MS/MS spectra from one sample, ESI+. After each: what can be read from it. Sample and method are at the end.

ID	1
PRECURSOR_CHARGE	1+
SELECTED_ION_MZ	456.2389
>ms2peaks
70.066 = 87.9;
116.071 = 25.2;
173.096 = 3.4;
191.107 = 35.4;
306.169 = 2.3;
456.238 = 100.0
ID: Tentative composition C26H34NO6+. Retention 6.2 min.
Annotated peaks: 456.238 = precursor; 191.107 = C12H15O2+; 116.071 = C5H10NO2+; 70.066 = C4H8N+

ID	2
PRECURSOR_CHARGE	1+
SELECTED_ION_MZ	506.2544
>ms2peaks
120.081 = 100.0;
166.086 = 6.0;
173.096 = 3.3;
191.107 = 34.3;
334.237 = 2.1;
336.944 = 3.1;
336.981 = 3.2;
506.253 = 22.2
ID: Ion C30H36NO6+, likely [M+H]+ of C30H35NO6; structure open. A better scan would help confirm this. Retention 6.6 min.
Annotated peaks: 506.253 = precursor; 191.107 = C12H15O2+; 166.086 = C9H12NO2+; 120.081 = C8H10N+
Chance of each structure for C30H35NO6 [M+H]+: CC(C)(c1ccc(OCC(O)CNC(Cc2ccccc2)C(=O)O)cc1)c1ccc(OCC2CO2)cc1 (in silico), p=0.13; not listed, p=0.87

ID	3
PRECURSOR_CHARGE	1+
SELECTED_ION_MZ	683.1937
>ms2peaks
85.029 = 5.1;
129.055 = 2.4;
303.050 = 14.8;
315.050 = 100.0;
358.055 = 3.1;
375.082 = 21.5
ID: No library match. Candidate ion formulas, none certain: C29H35N2O17+ (92% of fragment height). Assuming C29H35N2O17+: fragment formulas: 315.050 C16H11O7+, 303.050 C15H11O7+, 85.029 C4H5O2+. Retention 4.2 min.

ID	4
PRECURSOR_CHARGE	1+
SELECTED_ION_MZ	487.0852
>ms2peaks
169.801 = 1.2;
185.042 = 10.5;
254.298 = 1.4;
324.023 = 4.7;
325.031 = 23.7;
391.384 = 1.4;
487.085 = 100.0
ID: Tentatively Hyperoside, O=c1c(OC2OC(CO)C(O)C(O)C2O)c(-c2ccc(O)c(O)c2)oc2cc(O)cc(O)c12 or a related isomer (C21H20O12, [M+Na]+). Retention 4.6 min.
Annotated peaks: 487.085 = precursor; 325.031 = C15H10NaO7+; 324.023 = C15H9NaO7+•; 185.042 = C6H10NaO5+
Chance of each structure for C21H20O12 [M+Na]+: Hyperoside, O=c1c(OC2OC(CO)C(O)C(O)C2O)c(-c2ccc(O)c(O)c2)oc2cc(O)cc(O)c12, p=0.64; Isoquercitroside, O=c1c(OC2OC(C(O)CO)C(O)C2O)c(-c2ccc(O)c(O)c2)oc2cc(O)cc(O)c12, p=0.08; not listed, p=0.28

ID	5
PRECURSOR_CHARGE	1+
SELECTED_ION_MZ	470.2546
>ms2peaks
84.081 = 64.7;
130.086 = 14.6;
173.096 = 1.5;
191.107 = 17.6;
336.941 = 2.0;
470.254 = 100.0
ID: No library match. Candidate ion formulas, none certain: C27H36NO6+ (89% of fragment height). Assuming C27H36NO6+: peaks explained: 191.107 C12H15O2+, 130.086 C6H12NO2+, 84.081 C5H10N+. Retention 6.3 min.

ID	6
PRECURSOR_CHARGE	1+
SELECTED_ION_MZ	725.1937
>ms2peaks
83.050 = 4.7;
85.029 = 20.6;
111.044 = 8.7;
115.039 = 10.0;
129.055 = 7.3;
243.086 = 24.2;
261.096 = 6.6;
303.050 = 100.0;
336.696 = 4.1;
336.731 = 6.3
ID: Ion C32H37O19+, likely [M+H]+ of C32H36O19; structure open. Likely class: Flavonoids. Retention 4.8 min.
Annotated peaks: 303.050 = C15H11O7+; 261.096 = C11H17O7+; 243.086 = C11H15O6+; 129.055 = C6H9O3+; 115.039 = C5H7O3+; 111.044 = C6H7O2+; 85.029 = C4H5O2+; 83.050 = C5H7O+

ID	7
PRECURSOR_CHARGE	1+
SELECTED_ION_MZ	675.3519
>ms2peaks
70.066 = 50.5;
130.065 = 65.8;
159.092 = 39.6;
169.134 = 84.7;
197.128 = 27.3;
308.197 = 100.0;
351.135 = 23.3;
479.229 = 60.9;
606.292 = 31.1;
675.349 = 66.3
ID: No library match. No formula scored well. Small ions: 159.092 C10H11N2+, 130.065 C9H8N+, 70.066 C4H8N+. Retention 5.1 min.

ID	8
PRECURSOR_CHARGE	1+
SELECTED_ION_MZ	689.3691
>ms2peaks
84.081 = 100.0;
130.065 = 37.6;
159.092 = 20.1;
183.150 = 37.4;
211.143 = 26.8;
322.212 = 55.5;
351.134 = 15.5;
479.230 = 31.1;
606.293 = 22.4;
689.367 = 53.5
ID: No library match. No formula scored well. Small ions: 159.092 C10H11N2+, 130.065 C9H8N+, 84.081 C5H10N+. Retention 5.1 min.

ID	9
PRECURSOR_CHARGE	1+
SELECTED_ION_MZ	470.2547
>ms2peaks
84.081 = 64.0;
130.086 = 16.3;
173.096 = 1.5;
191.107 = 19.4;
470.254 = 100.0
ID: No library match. Candidate ion formulas, none certain: C27H36NO6+ (92% of fragment height). Assuming C27H36NO6+: assigned ions: 191.107 C12H15O2+, 130.086 C6H12NO2+, 84.081 C5H10N+. Retention 6.3 min.

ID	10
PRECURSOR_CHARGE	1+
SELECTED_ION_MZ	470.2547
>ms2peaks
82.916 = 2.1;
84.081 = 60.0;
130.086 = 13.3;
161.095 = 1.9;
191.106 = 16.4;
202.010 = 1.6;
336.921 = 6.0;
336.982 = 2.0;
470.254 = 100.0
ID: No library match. No formula scored well. Small ions: 84.081 C5H10N+. Retention 6.3 min.

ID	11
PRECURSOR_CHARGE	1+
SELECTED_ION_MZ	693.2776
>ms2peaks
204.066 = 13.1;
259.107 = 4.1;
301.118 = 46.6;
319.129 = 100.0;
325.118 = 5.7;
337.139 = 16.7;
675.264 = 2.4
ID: Tentative composition C35H41N4O11+. Likely class: Tetrapyrroles and derivatives. Retention 4.8 min.
Annotated peaks: 337.139 = C16H21N2O6+; 325.118 = C18H17N2O4+; 319.129 = C16H19N2O5+; 301.118 = C16H17N2O4+; 259.107 = C14H15N2O3+; 204.066 = C11H10NO3+

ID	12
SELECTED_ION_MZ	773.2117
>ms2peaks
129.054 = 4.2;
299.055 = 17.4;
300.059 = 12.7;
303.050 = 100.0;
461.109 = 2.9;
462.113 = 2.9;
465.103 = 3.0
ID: Ion C33H41O21+, likely [M+H]+ of C33H40O21; structure open. Likely class: Flavonoids. Retention 4.3 min.
Annotated peaks: 303.050 = C15H11O7+; 299.055 = C16H11O6+; 129.054 = C6H9O3+
Chance of each structure for C33H40O21 [M+H]+: CC1OC(OC2C(Oc3c(-c4ccc(O)c(O)c4)oc4cc(OC5OC(CO)C(O)C(O)C5O)cc(O)c4c3=O)OC(CO)C(O)C2O)C(O)C(O)C1O, p=0.08; CC1OC(OCC2OC(Oc3c(-c4ccc(O)cc4)oc4cc(O)c(OC5OC(CO)C(O)C(O)C5O)c(O)c4c3=O)C(O)C(O)C2O)C(O)C(O)C1O, p=0.04; CC1OC(OCC2OC(Oc3cc(O)c4c(=O)c(OC5OC(CO)C(O)C(O)C5O)c(-c5ccc(O)c(O)c5)oc4c3)C(O)C(O)C2O)C(O)C(O)C1O, p=0.03; not listed, p=0.85

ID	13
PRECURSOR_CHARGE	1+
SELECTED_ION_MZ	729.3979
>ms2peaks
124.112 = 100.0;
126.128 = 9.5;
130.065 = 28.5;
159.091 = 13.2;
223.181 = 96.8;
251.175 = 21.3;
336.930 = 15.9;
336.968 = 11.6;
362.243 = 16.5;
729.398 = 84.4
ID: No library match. No formula scored well. Small ions: 159.091 C10H11N2+, 130.065 C9H8N+, 126.128 C8H16N+, 124.112 C8H14N+. Retention 6.5 min.

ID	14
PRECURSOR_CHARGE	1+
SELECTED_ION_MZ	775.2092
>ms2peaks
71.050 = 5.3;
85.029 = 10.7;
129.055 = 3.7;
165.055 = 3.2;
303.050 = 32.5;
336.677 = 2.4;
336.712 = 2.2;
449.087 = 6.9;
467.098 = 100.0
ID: Ion C36H39O19+, likely [M+H]+ of C36H38O19; structure open. Retention 4.3 min.
Annotated peaks: 467.098 = C24H19O10+; 449.087 = C24H17O9+; 303.050 = C15H11O7+; 85.029 = C4H5O2+; 71.050 = C4H7O+

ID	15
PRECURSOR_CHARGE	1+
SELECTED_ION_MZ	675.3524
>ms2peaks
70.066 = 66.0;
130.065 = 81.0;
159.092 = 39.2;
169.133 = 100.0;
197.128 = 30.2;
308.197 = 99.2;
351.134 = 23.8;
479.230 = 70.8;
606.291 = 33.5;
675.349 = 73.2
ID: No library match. No formula scored well. Small ions: 159.092 C10H11N2+, 130.065 C9H8N+, 70.066 C4H8N+. Retention 5.1 min.

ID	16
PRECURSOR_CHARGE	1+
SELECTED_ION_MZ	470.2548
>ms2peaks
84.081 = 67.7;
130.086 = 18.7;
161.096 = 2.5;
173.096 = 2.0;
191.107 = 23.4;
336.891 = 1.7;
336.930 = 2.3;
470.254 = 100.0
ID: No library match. Candidate ion formulas, none certain: C27H36NO6+ (74% of fragment height). Small ions: 130.086 C6H12NO2+, 84.081 C5H10N+. Retention 6.2 min.

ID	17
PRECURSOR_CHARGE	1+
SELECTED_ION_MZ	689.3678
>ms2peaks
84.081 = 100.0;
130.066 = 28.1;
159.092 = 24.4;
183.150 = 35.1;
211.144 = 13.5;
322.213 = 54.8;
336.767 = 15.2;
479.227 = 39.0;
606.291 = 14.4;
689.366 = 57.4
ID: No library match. No formula scored well. Small ions: 159.092 C10H11N2+, 130.066 C9H8N+, 84.081 C5H10N+. Retention 5.1 min.

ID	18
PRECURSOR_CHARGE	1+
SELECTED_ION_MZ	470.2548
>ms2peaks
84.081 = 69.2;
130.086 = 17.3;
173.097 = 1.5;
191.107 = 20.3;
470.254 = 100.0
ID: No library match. Candidate ion formulas, none certain: C27H36NO6+ (96% of fragment height). Small ions: 84.081 C5H10N+. Retention 6.3 min.

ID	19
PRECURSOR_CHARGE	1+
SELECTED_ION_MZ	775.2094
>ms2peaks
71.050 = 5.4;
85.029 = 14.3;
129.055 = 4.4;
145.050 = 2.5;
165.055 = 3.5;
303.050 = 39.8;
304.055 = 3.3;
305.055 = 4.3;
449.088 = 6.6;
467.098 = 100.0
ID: Ion C36H39O19+, likely [M+H]+ of C36H38O19; structure open. Retention 4.3 min.
Annotated peaks: 467.098 = C24H19O10+; 449.088 = C24H17O9+; 303.050 = C15H11O7+; 129.055 = C6H9O3+; 85.029 = C4H5O2+; 71.050 = C4H7O+

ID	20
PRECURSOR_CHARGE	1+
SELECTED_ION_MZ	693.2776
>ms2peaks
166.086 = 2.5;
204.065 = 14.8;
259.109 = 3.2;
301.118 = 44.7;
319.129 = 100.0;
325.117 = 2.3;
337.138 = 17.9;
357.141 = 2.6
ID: Tentative composition C35H41N4O11+. Retention 4.8 min.
Annotated peaks: 337.138 = C16H21N2O6+; 319.129 = C16H19N2O5+; 301.118 = C16H17N2O4+; 204.065 = C11H10NO3+

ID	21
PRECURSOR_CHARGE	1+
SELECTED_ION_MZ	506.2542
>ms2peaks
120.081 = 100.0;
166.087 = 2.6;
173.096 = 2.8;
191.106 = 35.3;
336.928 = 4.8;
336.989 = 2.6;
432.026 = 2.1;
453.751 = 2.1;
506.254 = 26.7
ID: Ion C30H36NO6+, likely [M+H]+ of C30H35NO6; structure open. A better scan would help confirm this. Retention 6.6 min.
Annotated peaks: 506.254 = precursor; 191.106 = C12H15O2+; 120.081 = C8H10N+
Chance of each structure for C30H35NO6 [M+H]+: CC(C)(c1ccc(OCC(O)CNC(Cc2ccccc2)C(=O)O)cc1)c1ccc(OCC2CO2)cc1 (in silico), p=0.13; not listed, p=0.87

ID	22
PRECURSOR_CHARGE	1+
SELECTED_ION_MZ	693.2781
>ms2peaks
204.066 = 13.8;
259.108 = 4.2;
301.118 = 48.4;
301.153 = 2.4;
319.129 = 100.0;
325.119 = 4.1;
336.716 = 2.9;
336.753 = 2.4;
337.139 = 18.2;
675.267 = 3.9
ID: Ion C35H41N4O11+, likely [M+H]+ of C35H40N4O11; structure open. Likely class: Tetrapyrroles and derivatives. Retention 4.8 min.
Annotated peaks: 337.139 = C16H21N2O6+; 325.119 = C18H17N2O4+; 319.129 = C16H19N2O5+; 301.118 = C16H17N2O4+; 259.108 = C14H15N2O3+; 204.066 = C11H10NO3+
Chance of each structure for C35H40N4O11 [M+H]+: COC(=O)C1C(=O)c2c([nH]c(Cc3[nH]c(C=O)c(C)c3CCO)c2C)C1c1[nH]c(C=C2NC(=O)C(C(O)CO)=C2CO)c(C)c1CCC(=O)O (in silico), p=0.11; not listed, p=0.89

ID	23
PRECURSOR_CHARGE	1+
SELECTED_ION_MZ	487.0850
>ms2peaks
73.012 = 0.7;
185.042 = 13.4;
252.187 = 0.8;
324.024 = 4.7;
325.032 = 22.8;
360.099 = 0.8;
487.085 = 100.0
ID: Tentatively Hyperoside, O=c1c(OC2OC(CO)C(O)C(O)C2O)c(-c2ccc(O)c(O)c2)oc2cc(O)cc(O)c12 or a related isomer (C21H20O12, [M+Na]+). Likely class: Flavonoids. Retention 4.6 min.
Annotated peaks: 487.085 = precursor; 325.032 = C15H10NaO7+; 324.024 = C15H9NaO7+•; 185.042 = C6H10NaO5+
Chance of each structure for C21H20O12 [M+Na]+: Hyperoside, O=c1c(OC2OC(CO)C(O)C(O)C2O)c(-c2ccc(O)c(O)c2)oc2cc(O)cc(O)c12, p=0.65; Isoquercitroside, O=c1c(OC2OC(C(O)CO)C(O)C2O)c(-c2ccc(O)c(O)c2)oc2cc(O)cc(O)c12, p=0.08; not listed, p=0.27

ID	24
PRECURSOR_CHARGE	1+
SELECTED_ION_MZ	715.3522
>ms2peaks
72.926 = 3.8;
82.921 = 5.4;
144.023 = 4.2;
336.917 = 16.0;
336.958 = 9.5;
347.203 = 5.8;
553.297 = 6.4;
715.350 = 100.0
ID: Tentative composition C33H56NaO15+. This ion alone may not settle the call. Retention 6.4 min.

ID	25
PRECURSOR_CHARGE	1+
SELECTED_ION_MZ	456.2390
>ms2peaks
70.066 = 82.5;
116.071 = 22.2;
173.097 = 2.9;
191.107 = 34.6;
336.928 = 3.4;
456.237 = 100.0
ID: Ion C26H34NO6+, likely [M+H]+ of C26H33NO6; structure open. Retention 6.2 min.
Annotated peaks: 456.237 = precursor; 191.107 = C12H15O2+; 116.071 = C5H10NO2+; 70.066 = C4H8N+
Chance of each structure for C26H33NO6 [M+H]+: CC(C)(c1ccc(OCC(O)COC(=O)C2CCCN2)cc1)c1ccc(OCC2CO2)cc1 (in silico), p=0.11; not listed, p=0.89

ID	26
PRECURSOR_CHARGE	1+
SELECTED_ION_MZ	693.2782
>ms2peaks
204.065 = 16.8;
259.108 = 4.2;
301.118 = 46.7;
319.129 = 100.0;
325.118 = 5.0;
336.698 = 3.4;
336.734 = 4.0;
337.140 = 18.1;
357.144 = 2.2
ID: Tentative composition C35H41N4O11+. Retention 4.8 min.
Annotated peaks: 337.140 = C16H21N2O6+; 325.118 = C18H17N2O4+; 319.129 = C16H19N2O5+; 301.118 = C16H17N2O4+; 259.108 = C14H15N2O3+; 204.065 = C11H10NO3+

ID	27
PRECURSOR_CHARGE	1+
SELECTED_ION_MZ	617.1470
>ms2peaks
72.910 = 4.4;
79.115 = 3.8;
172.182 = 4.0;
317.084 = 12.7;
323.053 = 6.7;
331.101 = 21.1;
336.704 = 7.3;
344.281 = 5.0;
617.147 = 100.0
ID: Ion C27H30NaO15+, likely [M+Na]+ of C27H30O15; structure open. Likely class: Flavonoids. Retention 4.5 min.
Annotated peaks: 617.147 = precursor; 331.101 = C12H20NaO9+; 323.053 = C16H12NaO6+; 317.084 = C11H18NaO9+
Chance of each structure for C27H30O15 [M+Na]+: kaempferol-3-O-rutinoside, CC1OC(OCC2OC(Oc3c(-c4ccc(O)cc4)oc4cc(O)cc(O)c4c3=O)C(O)C(O)C2O)C(O)C(O)C1O, p=0.47; COc1cc(OC2OCC(O)(COC3OC(CO)C(O)C(O)C3O)C2O)c2c(-c3ccc(O)c(O)c3)cc(=O)oc2c1, p=0.11; Nervilifordin a, COc1cc(O)c2c(=O)c(OC3OC(CO)C(OC4OCC(O)C(O)C4O)C(O)C3O)c(-c3ccc(O)cc3)oc2c1, p=0.05; Kaempferol-7-O-neohesperidoside, CC1OC(OC2C(Oc3c(-c4ccc(O)cc4)oc4cc(O)cc(O)c4c3=O)OC(CO)C(O)C2O)C(O)C(O)C1O, p=0.05; COc1c(OC2OC(CO)C(OC3OCC(O)C(O)C3O)C(O)C2O)cc2occ(-c3ccc(O)cc3)c(=O)c2c1O, p=0.04; not listed, p=0.28

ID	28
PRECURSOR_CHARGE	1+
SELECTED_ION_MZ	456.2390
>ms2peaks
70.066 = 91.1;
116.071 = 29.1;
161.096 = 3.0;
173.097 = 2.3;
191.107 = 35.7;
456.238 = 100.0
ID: Tentative composition C26H34NO6+. Retention 6.2 min.
Annotated peaks: 456.238 = precursor; 191.107 = C12H15O2+; 116.071 = C5H10NO2+; 70.066 = C4H8N+

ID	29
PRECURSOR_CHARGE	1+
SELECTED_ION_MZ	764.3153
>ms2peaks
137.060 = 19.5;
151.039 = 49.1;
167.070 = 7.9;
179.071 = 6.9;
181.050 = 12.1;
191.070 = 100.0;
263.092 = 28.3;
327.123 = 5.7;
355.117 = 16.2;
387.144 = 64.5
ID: Tentatively COc1cc(C2OC(c3cc(OC)c(OC(CO)C(O)c4ccc(OC5OC(CO)C(O)C(O)C5O)c(OC)c4)c(OC)c3)C3COCC23)ccc1O or a related isomer (C37H46O16, [M+NH4]+). Retention 5.1 min.
Annotated peaks: 387.144 = C21H23O7+; 355.117 = C20H19O6+; 327.123 = C19H19O5+; 263.092 = C14H15O5+; 191.070 = C11H11O3+; 181.050 = C9H9O4+; 179.071 = C10H11O3+; 167.070 = C9H11O3+; 151.039 = C8H7O3+; 137.060 = C8H9O2+

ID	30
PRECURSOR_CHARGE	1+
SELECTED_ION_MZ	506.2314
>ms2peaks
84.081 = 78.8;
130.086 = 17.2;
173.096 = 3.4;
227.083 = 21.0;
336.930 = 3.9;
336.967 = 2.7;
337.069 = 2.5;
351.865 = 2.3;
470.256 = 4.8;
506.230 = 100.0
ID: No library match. Candidate ion formulas, none certain: C19H37N3NaO11+ (59% of fragment height). Small ions: 130.086 C6H12NO2+, 84.081 C5H10N+. Retention 6.2 min.

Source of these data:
Organism: Caesalpinia
Instrument: Orbitrap Fusion
Setting: botanical garden, adult live plants
Project: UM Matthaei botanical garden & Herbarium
